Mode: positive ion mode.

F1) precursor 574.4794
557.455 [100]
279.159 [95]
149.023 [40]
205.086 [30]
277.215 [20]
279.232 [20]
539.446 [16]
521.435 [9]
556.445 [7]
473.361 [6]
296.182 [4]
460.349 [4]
Best ion formula, uncertain: C36H64NO4+. Confidence 0.65. Observed at 214 s.
Annotated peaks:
149.023 C8H5O3+
205.086 C12H13O3+
277.215 C18H29O2+
279.159 C16H23O4+
279.232 C18H31O2+
473.361 C30H49O4+ (C6H15N lost)
521.435 C36H57O2+ (2 H2O + NH3 lost)
539.446 C36H59O3+ (H2O + NH3 lost)
557.455 C36H61O4+ (NH3 lost)

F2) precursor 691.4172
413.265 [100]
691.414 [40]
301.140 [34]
Composition C40H60NaO8+; not identified further. This scan alone may not settle the call. Confidence 0.93. Observed at 212 s.
Annotated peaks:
301.140 C16H22NaO4+
413.265 C24H38NaO4+
691.414 C40H60NaO8+ precursor

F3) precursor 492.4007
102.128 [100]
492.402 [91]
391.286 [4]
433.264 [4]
Best ion formula, uncertain: C30H54NO4+. Confidence 0.81. Observed at 211 s.

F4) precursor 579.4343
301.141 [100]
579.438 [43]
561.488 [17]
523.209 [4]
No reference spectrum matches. Formula candidates: C33H59N2O6+ (score 0.10, explains 50%). Observed at 227 s.

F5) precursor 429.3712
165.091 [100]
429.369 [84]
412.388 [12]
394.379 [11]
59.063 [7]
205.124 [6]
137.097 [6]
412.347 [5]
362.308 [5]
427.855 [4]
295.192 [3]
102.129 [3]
Likely formula C29H48O2 ([M+H]+, ion C29H49O2+). Class: Prenol lipids. This scan alone may not settle the call. Confidence 0.79. Observed at 220 s.
Ranked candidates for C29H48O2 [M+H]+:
Cc1c(C)c2c(c(C)c1O)CCC(C)(C=CCC(C)CCCC(C)CCCC(C)C)O2 17%
Cc1c(C)c2c(c(C)c1O)CCC(C)(CCCC(C)CCCC(C)CCC1CC1C)O2 5%
C=C(C)C(CCC(C)CCCC(C)C)CCC1(C)CCc2c(C)c(O)c(C)c(C)c2O1 4%
CCCCCCCCCCCCCC=CCC1(C)CCc2c(C)c(O)c(C)c(C)c2O1 3%
other 71%
Annotated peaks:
137.097 C9H13O+
165.091 C10H13O2+
429.369 C29H49O2+ precursor

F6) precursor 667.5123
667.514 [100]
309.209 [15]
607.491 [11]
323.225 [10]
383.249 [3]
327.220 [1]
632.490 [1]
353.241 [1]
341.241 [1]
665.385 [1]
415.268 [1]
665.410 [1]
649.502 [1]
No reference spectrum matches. Formula candidates: C36H73N2NaO5P+ (score 0.09, explains 87%). Losses from the precursor: C2H4O2 to 607.491. Observed at 196 s.

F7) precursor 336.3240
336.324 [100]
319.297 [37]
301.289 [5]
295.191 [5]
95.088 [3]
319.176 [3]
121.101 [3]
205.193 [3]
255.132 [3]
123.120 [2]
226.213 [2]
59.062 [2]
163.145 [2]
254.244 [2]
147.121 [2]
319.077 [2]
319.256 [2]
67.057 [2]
Best ion formula, uncertain: C22H42NO+. Confidence 0.80. Observed at 234 s.
Annotated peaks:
121.101 C9H13+
205.193 C15H25+ (C7H17NO lost)
301.289 C22H37+ (H2O + NH3 lost)
319.297 C22H39O+ (NH3 lost)
336.324 C22H42NO+ precursor

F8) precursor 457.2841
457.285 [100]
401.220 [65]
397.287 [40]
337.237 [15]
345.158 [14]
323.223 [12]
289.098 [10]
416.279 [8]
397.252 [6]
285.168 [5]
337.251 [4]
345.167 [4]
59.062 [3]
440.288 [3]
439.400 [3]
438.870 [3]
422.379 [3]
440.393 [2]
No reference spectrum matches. Formula candidates: C30H37N2O2+ (score 0.11, explains 65%). Observed at 227 s.

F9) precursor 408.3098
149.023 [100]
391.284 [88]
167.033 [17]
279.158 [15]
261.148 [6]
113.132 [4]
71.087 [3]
Likely formula C24H38O4 ([M+NH4]+, ion C24H42NO4+). Class: Benzene and substituted derivatives. Confidence 0.87. Observed at 210 s.
Ranked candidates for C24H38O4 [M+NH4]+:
Bis(2-ethylhexyl) terephthalate, CCCCC(CC)COC(=O)c1ccc(C(=O)OCC(CC)CCCC)cc1 30%
bis(2-ethylhexyl) benzene-1,3-dicarboxylate, CCCCC(CC)COC(=O)c1cccc(C(=O)OCC(CC)CCCC)c1 9%
dioctyl benzene-1,4-dicarboxylate, CCCCCCCCOC(=O)c1ccc(C(=O)OCCCCCCCC)cc1 6%
bis(6-methylheptyl) benzene-1,3-dicarboxylate, CC(C)CCCCCOC(=O)c1cccc(C(=O)OCCCCCC(C)C)c1 4%
dioctyl benzene-1,3-dicarboxylate, CCCCCCCCOC(=O)c1cccc(C(=O)OCCCCCCCC)c1 4%
other 47%
Annotated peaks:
149.023 C8H5O3+
167.033 C8H7O4+
279.158 C16H23O4+ (C8H19N lost)
391.284 C24H39O4+ (NH3 lost)

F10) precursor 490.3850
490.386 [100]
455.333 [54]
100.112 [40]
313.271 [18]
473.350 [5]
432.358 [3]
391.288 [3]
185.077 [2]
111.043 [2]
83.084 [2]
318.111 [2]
Best ion formula, uncertain: C30H52NO4+. This scan alone may not settle the call. Observed at 206 s.

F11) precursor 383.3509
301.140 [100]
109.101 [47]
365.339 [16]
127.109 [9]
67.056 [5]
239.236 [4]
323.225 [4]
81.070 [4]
Best ion formula, uncertain: C24H47O3+. Observed at 219 s.

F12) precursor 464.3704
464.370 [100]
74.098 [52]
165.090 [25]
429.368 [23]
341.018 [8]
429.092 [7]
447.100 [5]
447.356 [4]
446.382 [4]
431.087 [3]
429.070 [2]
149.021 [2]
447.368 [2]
Best ion formula, uncertain: C28H50NO4+. This scan alone may not settle the call. Observed at 211 s.

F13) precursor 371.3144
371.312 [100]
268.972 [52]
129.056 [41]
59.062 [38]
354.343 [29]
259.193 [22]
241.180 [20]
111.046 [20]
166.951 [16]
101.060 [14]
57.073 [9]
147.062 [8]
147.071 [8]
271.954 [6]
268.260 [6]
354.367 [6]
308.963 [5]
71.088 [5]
Best ion formula, uncertain: C22H43O4+. This scan alone may not settle the call. Observed at 218 s.

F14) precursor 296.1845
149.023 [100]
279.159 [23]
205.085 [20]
[M+NH4]+ of C16H22O4; probably Dibutyl phthalate, CCCCOC(=O)c1ccccc1C(=O)OCCCC or a near isomer. Class: Benzene and substituted derivatives. Confidence 0.90. Observed at 200 s.
Ranked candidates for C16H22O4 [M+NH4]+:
Dibutyl phthalate, CCCCOC(=O)c1ccccc1C(=O)OCCCC 45%
Diisobutyl phthalate, CC(C)COC(=O)c1ccccc1C(=O)OCC(C)C 3%
other 52%
Annotated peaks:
149.023 C8H5O3+ (C8H21NO lost)
279.159 C16H23O4+ (NH3 lost)

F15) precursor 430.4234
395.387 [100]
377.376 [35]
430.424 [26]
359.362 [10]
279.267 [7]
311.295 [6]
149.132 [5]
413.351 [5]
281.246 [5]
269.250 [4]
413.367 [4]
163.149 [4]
Likely formula C26H52O3 ([M+NH4]+, ion C26H56NO3+). Class: Fatty Acyls. Confidence 0.97. Observed at 226 s.
Ranked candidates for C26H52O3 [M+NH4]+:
16-hydroxyhexacosanoic acid, CCCCCCCCCCC(O)CCCCCCCCCCCCCCC(=O)O 5%
17-hydroxyhexacosanoic acid, CCCCCCCCCC(O)CCCCCCCCCCCCCCCC(=O)O 4%
15-hydroxyhexacosanoic acid, CCCCCCCCCCCC(O)CCCCCCCCCCCCCC(=O)O 4%
14-hydroxyhexacosanoic acid, CCCCCCCCCCCCC(O)CCCCCCCCCCCCC(=O)O 4%
20-hydroxyhexacosanoic acid, CCCCCCC(O)CCCCCCCCCCCCCCCCCCC(=O)O 4%
other 79%
Annotated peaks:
149.132 C11H17+
377.376 C26H49O+ (2 H2O + NH3 lost)
395.387 C26H51O2+ (H2O + NH3 lost)
430.424 C26H56NO3+ precursor

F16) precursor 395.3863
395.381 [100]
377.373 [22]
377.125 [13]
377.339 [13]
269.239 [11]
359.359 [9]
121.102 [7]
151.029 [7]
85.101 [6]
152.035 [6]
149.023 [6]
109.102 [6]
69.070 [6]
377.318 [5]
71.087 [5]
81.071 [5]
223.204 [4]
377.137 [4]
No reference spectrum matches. No formula scored well. Low-mass fragments fit 121.102 C9H13+, 85.101 C6H13+, 69.070 C5H9+. Observed at 226 s.

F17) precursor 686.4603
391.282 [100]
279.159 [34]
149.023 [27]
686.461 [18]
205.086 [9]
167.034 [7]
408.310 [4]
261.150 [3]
Best ion formula, uncertain: C40H64NO8+. This ion alone may not settle the call. Confidence 0.83. Observed at 218 s.
Annotated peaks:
149.023 C8H5O3+
167.034 C8H7O4+
205.086 C12H13O3+
279.159 C16H23O4+
391.282 C24H39O4+
686.461 C40H64NO8+ precursor

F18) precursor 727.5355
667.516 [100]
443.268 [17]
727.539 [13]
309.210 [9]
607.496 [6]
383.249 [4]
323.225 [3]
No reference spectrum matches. Formula candidates: C40H76N2O7P+ (score 0.21, explains 96%). Losses from the precursor: C2H4O2 to 667.516. Observed at 196 s.

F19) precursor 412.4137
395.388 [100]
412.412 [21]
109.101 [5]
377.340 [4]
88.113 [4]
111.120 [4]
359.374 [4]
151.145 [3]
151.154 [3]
Best ion formula, uncertain: C26H54NO2+. This ion alone may not settle the call. Confidence 0.83. Observed at 226 s.
Annotated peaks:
109.101 C8H13+
395.388 C26H51O2+ (NH3 lost)
412.412 C26H54NO2+ precursor

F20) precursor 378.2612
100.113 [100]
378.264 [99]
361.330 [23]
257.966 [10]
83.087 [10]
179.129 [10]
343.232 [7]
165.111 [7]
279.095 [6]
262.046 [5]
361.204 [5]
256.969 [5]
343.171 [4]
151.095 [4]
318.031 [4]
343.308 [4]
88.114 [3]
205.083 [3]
Best ion formula, uncertain: C22H36NO4+. Confidence 0.58. Observed at 203 s.
Ranked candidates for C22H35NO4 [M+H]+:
CCCCCCCCOC(=O)c1ccccc1C(=O)OCCN(CC)CC 16%
other 84%
Annotated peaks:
83.087 C6H11+
100.113 C6H14N+
165.111 C7H17O4+
378.264 C22H36NO4+ precursor

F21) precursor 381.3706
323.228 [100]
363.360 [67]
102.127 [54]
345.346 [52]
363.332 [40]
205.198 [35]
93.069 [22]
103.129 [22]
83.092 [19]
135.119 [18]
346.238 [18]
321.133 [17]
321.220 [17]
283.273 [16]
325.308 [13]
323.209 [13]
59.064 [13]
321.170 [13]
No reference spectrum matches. No formula scored well. Losses from the precursor: H2O to 363.360, C4H8 to 325.308. Low-mass fragments fit 102.127 C6H16N+. Observed at 195 s.

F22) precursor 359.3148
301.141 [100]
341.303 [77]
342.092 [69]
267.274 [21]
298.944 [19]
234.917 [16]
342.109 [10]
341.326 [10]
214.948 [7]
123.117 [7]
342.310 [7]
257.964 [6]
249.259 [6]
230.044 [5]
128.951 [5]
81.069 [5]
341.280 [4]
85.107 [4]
Composition C21H43O4+; not identified further. Observed at 226 s.

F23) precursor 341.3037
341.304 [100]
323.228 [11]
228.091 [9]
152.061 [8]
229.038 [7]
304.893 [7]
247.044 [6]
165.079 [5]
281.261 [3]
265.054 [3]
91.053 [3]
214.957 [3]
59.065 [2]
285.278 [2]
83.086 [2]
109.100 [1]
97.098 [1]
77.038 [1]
Best ion formula, uncertain: C21H41O3+. This ion alone may not settle the call. Observed at 221 s.

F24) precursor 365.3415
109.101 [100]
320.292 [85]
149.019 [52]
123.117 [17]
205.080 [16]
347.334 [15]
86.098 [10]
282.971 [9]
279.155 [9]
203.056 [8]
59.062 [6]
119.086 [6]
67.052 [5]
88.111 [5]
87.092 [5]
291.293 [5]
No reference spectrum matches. No formula scored well. Low-mass fragments fit 123.117 C9H15+, 119.086 C9H11+, 109.101 C8H13+, 88.111 C5H14N+, 87.092 C4H11N2+. Observed at 221 s.

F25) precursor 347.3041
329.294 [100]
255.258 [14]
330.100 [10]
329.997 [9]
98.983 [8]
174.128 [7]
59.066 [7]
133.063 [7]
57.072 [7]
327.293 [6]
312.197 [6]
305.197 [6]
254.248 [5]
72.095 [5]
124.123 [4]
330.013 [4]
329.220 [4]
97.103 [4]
Best ion formula, uncertain: C20H41O4+. The selected precursor is its M+2 isotope peak. Observed at 194 s.

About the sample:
Sample origin: Homo sapiens
Clinical group: fatty liver disease (NAFLD)
Method: positive mode QTOF
Treatment: subcutaneous leptin
Material: serum
Time: 12 months
Dataset: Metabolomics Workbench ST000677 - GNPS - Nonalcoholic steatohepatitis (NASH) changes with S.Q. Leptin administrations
Tags: Metabolomics Workbench, ST000677, MS analysis
Accession: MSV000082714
